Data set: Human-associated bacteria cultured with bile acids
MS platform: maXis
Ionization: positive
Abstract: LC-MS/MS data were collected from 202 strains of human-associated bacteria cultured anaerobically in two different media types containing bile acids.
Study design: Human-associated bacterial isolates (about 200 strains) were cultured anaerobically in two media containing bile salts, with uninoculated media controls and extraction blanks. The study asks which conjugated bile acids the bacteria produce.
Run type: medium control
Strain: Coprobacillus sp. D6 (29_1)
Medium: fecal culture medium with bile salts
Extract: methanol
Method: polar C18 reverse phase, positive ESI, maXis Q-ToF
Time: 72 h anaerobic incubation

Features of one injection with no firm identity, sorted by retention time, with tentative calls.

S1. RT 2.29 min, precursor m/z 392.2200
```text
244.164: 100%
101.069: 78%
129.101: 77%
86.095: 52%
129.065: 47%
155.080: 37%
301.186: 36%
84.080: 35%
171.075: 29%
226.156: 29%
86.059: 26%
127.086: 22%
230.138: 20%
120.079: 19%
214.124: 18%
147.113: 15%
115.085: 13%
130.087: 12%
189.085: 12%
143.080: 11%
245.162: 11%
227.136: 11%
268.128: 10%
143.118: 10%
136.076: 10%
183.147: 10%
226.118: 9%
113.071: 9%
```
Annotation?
By mass alone: 143.118 C7H15N2O+, 130.087 C6H12NO2+, 113.071 C5H9N2O+, 86.059 C4H8NO+, 84.080 C5H10N+. Often a marker: 84.080 (lysine or pipecolate immonium); isomers are possible. No confident formula. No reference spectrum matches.

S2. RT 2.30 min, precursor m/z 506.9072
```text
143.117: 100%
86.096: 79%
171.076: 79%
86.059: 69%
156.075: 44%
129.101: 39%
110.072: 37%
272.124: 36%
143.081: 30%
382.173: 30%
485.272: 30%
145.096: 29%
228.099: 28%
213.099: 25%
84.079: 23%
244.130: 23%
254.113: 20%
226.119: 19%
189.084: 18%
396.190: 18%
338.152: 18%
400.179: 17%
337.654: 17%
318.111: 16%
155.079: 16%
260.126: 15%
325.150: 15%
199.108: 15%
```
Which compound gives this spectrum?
By mass alone: 143.081 C6H11N2O2+, 86.096 C5H12N+, 86.059 C4H8NO+. Often a marker: 86.096 (leucine or isoleucine immonium); isomers are possible. No confident formula. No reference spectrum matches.

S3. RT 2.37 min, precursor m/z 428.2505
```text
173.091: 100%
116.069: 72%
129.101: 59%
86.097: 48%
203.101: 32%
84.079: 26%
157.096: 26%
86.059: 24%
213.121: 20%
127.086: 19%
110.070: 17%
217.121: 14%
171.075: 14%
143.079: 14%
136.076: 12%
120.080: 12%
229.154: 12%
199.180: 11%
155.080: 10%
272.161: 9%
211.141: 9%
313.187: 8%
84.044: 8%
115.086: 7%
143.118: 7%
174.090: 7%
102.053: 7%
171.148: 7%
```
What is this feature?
Likely formula C19H33N5O6 ([M+H]+, ion C19H34N5O6+). Confidence 0.79.
Fragment ions: 313.187 C14H25N4O4+ (C5H9NO2 lost) | 272.161 C12H22N3O4+ (C7H12N2O2 lost) | 217.121 C12H15N3O+• | 213.121 C8H15N5O2+• | 199.180 C11H23N2O+ | 143.118 C7H15N2O+ | 136.076 C8H10NO+ | 115.086 C5H11N2O+ | 86.097 C5H12N+ | 86.059 C4H8NO+ | 84.044 C4H6NO+
Structure candidates for C19H33N5O6 [M+H]+, most likely first: CC(C)C(NC(=O)CN)C(=O)NC(C(=O)NCC(=O)N1CCCC1C(=O)O)C(C)C (in silico), p=10% | none of these, p=90%

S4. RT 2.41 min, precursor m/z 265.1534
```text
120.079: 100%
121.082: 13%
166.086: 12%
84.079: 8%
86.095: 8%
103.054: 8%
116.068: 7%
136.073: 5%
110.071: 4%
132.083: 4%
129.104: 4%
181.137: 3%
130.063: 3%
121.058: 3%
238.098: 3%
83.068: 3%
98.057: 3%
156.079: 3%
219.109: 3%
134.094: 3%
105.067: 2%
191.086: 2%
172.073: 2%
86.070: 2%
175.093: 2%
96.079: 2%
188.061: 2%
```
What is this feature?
Composition C14H21N2O3+; not identified further. This scan alone may not settle the call.

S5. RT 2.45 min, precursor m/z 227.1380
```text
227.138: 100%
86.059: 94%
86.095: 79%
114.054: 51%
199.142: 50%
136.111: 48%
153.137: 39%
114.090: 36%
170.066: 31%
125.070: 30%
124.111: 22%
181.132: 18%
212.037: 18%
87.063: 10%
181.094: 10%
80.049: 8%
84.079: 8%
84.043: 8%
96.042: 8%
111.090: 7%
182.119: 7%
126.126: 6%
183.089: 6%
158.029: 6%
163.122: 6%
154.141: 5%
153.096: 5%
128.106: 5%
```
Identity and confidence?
Composition C11H19N2O3+; not identified further. This scan alone may not settle the call.

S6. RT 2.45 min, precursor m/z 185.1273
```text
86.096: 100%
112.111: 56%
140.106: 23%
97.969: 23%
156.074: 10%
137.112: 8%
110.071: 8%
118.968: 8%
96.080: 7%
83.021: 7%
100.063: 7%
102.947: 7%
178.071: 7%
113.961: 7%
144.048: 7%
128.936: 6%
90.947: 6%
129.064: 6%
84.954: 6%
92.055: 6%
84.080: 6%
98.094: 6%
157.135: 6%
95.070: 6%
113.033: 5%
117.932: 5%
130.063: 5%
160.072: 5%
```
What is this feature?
Likely formula C9H16N2O2 ([M+H]+, ion C9H17N2O2+). This scan alone may not settle the call. Confidence 0.76.
Fragment ions: 112.111 C7H14N+ (C2H3NO2 lost) | 96.080 C6H10N+ (C3H7NO2 lost) | 86.096 C5H12N+ (C4H5NO2 lost) | 84.080 C5H10N+ (C4H7NO2 lost)
Structure candidates for C9H16N2O2 [M+H]+, most likely first: 3-methyl-6-(2-methylpropyl)piperazine-2,5-dione, CC(C)CC1NC(=O)C(C)NC1=O, p=15% | 3-[(2S)-Butan-2-yl]-6-methylpiperazine-2,5-dione, CCC(C)C1NC(=O)C(C)NC1=O, p=7% | none of these, p=78%

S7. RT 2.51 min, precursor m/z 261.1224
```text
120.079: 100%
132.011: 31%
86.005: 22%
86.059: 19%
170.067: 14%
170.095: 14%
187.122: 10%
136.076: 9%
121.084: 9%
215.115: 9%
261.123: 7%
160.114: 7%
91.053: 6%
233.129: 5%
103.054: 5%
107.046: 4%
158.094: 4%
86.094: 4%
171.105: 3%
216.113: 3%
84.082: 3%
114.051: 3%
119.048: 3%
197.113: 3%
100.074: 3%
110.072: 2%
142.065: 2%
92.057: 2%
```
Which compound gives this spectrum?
Composition C14H17N2O3+; not identified further. This scan alone may not settle the call.

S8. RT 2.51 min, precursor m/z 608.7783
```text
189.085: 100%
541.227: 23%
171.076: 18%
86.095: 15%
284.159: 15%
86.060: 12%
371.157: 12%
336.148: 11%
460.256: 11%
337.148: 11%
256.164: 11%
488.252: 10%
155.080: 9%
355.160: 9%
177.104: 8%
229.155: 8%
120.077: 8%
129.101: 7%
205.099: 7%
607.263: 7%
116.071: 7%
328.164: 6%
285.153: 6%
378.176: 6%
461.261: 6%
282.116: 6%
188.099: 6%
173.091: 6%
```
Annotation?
By mass alone: 171.076 C7H11N2O3+, 116.071 C5H10NO2+, 86.060 C4H8NO+. No confident formula. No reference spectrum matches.

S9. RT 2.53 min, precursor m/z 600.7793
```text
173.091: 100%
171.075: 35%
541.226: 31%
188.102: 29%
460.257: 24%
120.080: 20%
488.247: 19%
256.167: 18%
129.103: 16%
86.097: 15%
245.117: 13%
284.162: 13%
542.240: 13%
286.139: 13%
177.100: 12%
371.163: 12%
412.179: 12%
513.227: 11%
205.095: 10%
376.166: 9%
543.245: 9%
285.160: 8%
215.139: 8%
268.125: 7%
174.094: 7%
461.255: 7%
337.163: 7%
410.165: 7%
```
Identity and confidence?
By mass alone: 120.080 C8H10N+, 86.097 C5H12N+. Often a marker: 120.080 (phenylalanine immonium); isomers are possible. No confident formula. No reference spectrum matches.

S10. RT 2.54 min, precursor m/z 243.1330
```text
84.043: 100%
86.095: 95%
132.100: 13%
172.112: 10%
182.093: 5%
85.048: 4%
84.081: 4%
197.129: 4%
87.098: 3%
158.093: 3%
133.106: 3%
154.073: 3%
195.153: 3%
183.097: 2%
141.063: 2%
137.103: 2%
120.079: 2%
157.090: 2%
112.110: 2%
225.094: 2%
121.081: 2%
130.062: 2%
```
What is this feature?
Best ion formula, uncertain: C11H19N2O4+. This scan alone may not settle the call.

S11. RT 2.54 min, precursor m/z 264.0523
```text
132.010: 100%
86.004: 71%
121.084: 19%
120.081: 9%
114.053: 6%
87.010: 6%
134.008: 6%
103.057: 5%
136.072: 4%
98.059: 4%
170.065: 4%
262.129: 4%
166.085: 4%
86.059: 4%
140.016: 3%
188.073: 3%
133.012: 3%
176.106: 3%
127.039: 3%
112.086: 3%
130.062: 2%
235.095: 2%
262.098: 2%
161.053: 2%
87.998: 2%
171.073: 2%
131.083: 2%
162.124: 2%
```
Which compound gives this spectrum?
Mass differences fit C5H8O4 to 132.010. By mass alone: 120.081 C8H10N+. No confident formula. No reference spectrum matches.

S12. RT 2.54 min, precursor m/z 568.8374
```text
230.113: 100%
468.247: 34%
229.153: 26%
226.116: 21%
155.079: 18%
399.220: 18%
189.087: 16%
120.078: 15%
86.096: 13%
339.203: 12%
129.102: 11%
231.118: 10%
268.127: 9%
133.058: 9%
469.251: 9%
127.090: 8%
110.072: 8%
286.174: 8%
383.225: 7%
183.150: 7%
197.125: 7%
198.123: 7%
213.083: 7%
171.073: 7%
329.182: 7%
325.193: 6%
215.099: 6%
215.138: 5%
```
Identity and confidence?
By mass alone: 86.096 C5H12N+. No confident formula. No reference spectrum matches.

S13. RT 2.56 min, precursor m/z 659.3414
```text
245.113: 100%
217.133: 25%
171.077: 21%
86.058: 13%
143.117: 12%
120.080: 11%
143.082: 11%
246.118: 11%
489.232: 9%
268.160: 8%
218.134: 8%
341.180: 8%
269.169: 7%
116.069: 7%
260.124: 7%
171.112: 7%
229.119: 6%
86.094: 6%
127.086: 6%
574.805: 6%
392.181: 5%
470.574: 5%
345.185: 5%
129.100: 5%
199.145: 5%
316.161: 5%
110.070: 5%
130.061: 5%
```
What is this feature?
Best ion formula, uncertain: C32H47N6O9+. Confidence 0.56.
Fragment ions: 392.181 C19H26N3O6+ | 268.160 C8H22N5O5+ | 260.124 C10H18N3O5+ | 217.133 C13H17N2O+ | 199.145 C10H19N2O2+ | 171.077 C7H11N2O3+ | 143.082 C6H11N2O2+ | 130.061 C4H8N3O2+ | 127.086 C6H11N2O+ | 120.080 C8H10N+
Structure candidates for C32H46N6O9 [M+H]+, most likely first: CC(NC(=O)C(N)C(C)C)C(=O)N1CCCC1C(=O)NC(Cc1ccccc1)C(=O)N1CCCC1C(=O)NC(CCC(=O)O)C(=O)O, p=35% | none of these, p=65%

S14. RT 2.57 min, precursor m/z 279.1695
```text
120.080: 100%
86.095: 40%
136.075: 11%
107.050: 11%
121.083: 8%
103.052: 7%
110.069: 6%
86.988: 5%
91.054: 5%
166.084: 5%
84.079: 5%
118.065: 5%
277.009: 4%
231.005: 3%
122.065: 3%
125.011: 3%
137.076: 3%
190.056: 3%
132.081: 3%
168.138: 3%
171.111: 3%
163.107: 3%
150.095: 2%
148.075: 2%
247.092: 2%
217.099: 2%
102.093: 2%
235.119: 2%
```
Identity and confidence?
Likely formula C15H22N2O3 ([M+H]+, ion C15H23N2O3+). This scan alone may not settle the call. Confidence 0.79.
Fragment ions: 136.075 C8H10NO+ (C7H13NO2 lost) | 120.080 C8H10N+ (C7H13NO3 lost) | 118.065 C8H8N+ (C7H15NO3 lost) | 107.050 C7H7O+ (C8H16N2O2 lost) | 91.054 C7H7+ (C8H16N2O3 lost)
Structure candidates for C15H22N2O3 [M+H]+, most likely first: H-Leu-Phe-OH, CC(C)CC(N)C(=O)NC(Cc1ccccc1)C(=O)O, p=8% | H-Ile-Phe, CCC(C)C(N)C(=O)NC(Cc1ccccc1)C(=O)O, p=7% | none of these, p=85%

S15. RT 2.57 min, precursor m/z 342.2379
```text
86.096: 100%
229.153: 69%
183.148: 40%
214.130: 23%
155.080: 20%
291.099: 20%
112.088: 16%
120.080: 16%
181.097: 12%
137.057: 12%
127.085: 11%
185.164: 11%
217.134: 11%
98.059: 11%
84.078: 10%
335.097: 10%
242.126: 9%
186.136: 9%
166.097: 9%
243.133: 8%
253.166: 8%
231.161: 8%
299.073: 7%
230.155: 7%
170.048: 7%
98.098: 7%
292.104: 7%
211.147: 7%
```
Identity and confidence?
Likely formula C17H31N3O4 ([M+H]+, ion C17H32N3O4+). Confidence 0.79.
Fragment ions: 243.133 C11H19N2O4+ (C6H13N lost) | 211.147 C16H19+ (CH13N3O4 lost) | 185.164 C10H21N2O+ (C7H11NO3 lost) | 183.148 C10H19N2O+ (C7H13NO3 lost) | 181.097 C9H13N2O2+ (C8H19NO2 lost) | 166.097 C8H12N3O+ (C9H20O3 lost) | 137.057 C6H7N3O+• | 120.080 C8H10N+ | 112.088 C5H10N3+ | 86.096 C5H12N+
Structure candidates for C17H31N3O4 [M+H]+, most likely first: diprotin A, CCC(C)C(N)C(=O)N1CCCC1C(=O)NC(C(=O)O)C(C)CC, p=24% | Ile-Ile-Pro, CCC(C)C(N)C(=O)NC(C(=O)N1CCCC1C(=O)O)C(C)CC, p=12% | Leu-Pro-Ile, CCC(C)C(NC(=O)C1CCCN1C(=O)C(N)CC(C)C)C(=O)O, p=7% | Ile-Leu-Pro, CCC(C)C(N)C(=O)NC(CC(C)C)C(=O)N1CCCC1C(=O)O, p=6% | Ile-Pro-Leu, CCC(C)C(N)C(=O)N1CCCC1C(=O)NC(CC(C)C)C(=O)O, p=4% | none of these, p=47%

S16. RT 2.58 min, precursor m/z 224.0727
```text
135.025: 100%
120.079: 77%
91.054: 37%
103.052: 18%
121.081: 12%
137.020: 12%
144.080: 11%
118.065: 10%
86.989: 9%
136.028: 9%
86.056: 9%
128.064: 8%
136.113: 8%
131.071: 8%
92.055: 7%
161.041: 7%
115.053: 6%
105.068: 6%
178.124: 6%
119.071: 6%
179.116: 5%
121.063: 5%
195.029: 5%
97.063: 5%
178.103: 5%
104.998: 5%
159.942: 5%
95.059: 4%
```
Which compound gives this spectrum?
Best ion formula, uncertain: C11H14NO2S+. This scan alone may not settle the call.

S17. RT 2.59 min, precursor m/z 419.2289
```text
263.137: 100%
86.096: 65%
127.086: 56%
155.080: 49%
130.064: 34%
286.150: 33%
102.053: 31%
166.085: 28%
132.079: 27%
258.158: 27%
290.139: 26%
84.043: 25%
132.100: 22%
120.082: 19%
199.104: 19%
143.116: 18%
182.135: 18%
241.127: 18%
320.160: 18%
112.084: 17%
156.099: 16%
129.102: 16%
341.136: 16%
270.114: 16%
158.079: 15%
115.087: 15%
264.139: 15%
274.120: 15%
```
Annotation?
Likely formula C21H30N4O5 ([M+H]+, ion C21H31N4O5+). This scan alone may not settle the call. Confidence 0.72.
Fragment ions: 341.136 C18H19N3O4+• | 320.160 C16H22N3O4+ (C5H9NO lost) | 290.139 C16H20NO4+ (C5H11N3O lost) | 270.114 C16H16NO3+ (C5H15N3O2 lost) | 199.104 C4H15N4O5+ | 166.085 C7H10N4O+• | 129.102 C6H13N2O+ | 127.086 C6H11N2O+ | 120.082 C8H10N+ | 115.087 C5H11N2O+ | 86.096 C5H12N+

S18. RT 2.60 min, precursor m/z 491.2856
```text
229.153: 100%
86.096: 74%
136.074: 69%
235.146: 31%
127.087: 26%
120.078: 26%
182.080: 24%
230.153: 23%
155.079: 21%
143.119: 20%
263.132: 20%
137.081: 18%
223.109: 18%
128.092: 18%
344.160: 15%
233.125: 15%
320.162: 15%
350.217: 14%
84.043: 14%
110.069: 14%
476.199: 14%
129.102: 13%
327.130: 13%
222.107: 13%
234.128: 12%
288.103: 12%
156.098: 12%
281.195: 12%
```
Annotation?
Best ion formula, uncertain: C25H39N4O6+. Confidence 0.56.
Fragment ions: 344.160 C18H22N3O4+ (C7H17NO2 lost) | 327.130 C13H19N4O6+ (C12H20 lost) | 320.162 C18H24O5+• | 281.195 C13H29O6+ | 263.132 C18H17NO+• | 234.128 C17H16N+ | 233.125 C8H17N4O4+ | 230.153 C15H20NO+ | 223.109 C11H15N2O3+ | 222.107 C7H16N3O5+ | 137.081 C5H13O4+ | 129.102 C6H13N2O+ | 127.087 C6H11N2O+ | 86.096 C5H12N+
Structure candidates for C25H38N4O6 [M+H]+, most likely first: tyrosyl-l-valyl-l-prolyl-l-leucine, CC(C)CC(NC(=O)C1CCCN1C(=O)C(NC(=O)C(N)Cc1ccc(O)cc1)C(C)C)C(=O)O, p=28% | none of these, p=72%

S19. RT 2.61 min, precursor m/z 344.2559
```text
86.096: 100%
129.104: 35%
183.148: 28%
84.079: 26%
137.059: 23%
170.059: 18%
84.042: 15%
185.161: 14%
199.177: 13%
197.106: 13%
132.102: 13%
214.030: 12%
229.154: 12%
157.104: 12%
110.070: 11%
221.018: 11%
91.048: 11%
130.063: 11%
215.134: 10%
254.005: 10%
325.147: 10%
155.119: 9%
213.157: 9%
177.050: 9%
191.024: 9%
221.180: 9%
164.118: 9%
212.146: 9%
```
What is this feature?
Best ion formula, uncertain: C17H34N3O4+. This scan alone may not settle the call.
